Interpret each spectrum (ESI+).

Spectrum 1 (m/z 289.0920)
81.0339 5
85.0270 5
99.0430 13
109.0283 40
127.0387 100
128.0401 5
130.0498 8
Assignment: The ion is C12H17O8+. A better scan would help confirm this. RT = 18 s.
Assigned peaks: m/z 127.0387 C6H7O3+; m/z 109.0283 C6H5O2+; m/z 99.0430 C5H7O2+; m/z 81.0339 C5H5O+

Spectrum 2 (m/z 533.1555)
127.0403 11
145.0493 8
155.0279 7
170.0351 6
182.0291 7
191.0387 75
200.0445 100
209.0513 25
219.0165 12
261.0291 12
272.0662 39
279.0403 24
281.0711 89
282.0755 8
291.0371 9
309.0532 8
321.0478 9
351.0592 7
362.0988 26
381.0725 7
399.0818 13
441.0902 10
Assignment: By mass alone: 145.0493 C6H9O4+. Candidate ion formulas, none certain: C20H29N4O11S+ (93% of fragment height). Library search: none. RT = 21 s

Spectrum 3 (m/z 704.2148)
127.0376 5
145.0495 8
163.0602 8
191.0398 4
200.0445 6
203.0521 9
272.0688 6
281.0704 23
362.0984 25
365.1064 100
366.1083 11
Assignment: By mass alone: 163.0602 C6H11O5+, 145.0495 C6H9O4+. No formula scored well. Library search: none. RT = 24 s

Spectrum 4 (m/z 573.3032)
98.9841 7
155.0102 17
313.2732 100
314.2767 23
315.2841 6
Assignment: Probably LPI 16:0, C25H49O12P, as [M+H]+. RT = 408 s.
Assigned peaks: m/z 313.2732 C19H37O3+; m/z 155.0102 C3H8O5P+; m/z 98.9841 H4O4P+

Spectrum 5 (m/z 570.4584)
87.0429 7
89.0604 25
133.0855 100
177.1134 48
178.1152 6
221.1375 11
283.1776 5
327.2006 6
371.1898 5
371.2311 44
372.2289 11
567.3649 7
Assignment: Likely formula C29H60O9 ([M+NH4]+, ion C29H64NO9+). Likely class: Organooxygen compounds. A better scan would help confirm this. RT = 488 s.
Assigned peaks: m/z 327.2006 C14H31O8+; m/z 221.1375 C10H21O5+; m/z 133.0855 C6H13O3+; m/z 89.0604 C4H9O2+; m/z 87.0429 C4H7O2+
Possible structures for C29H60O9 [M+NH4]+ (probability): CCCCCCCCCCCC(C)OCCOCCOCCOCCOCCOCCOCCOCCO (22%); CCCCCCCCCCCCCOCCOCCOCCOCCOCCOCCOCCOCCO (15%); not listed (63%)

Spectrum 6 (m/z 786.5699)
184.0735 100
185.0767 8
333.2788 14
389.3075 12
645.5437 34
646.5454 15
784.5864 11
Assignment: Best ion formula, uncertain: C43H81NO9P+. RT = 556 s.
Assigned peaks: m/z 645.5437 C41H73O5+; m/z 389.3075 C28H39N+•; m/z 333.2788 C22H37O2+; m/z 184.0735 C5H15NO4P+

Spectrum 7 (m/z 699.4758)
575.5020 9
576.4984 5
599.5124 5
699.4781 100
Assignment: Best ion formula, uncertain: C37H71NaO8P+. What was isolated is the M+2 isotope of that ion. RT = 572 s

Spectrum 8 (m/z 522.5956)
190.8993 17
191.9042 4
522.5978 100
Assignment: Best ion formula, uncertain: C36H76N+. A better scan would help confirm this. RT = 671 s

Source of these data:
Source given for the study: food metagenome
Acquired on: maXis
Study design: Global FoodOmics survey of fruit and vegetable metabolomes from many different foods, extracted with ethanol and profiled by untargeted LC-MS/MS. Each food item is a separate sample, with blanks and a standard mix as controls.
Method: dilution 1x
Extract: ethanol
Material: banana chips
Study: GFOP - Food - Plate16 fruit/veg
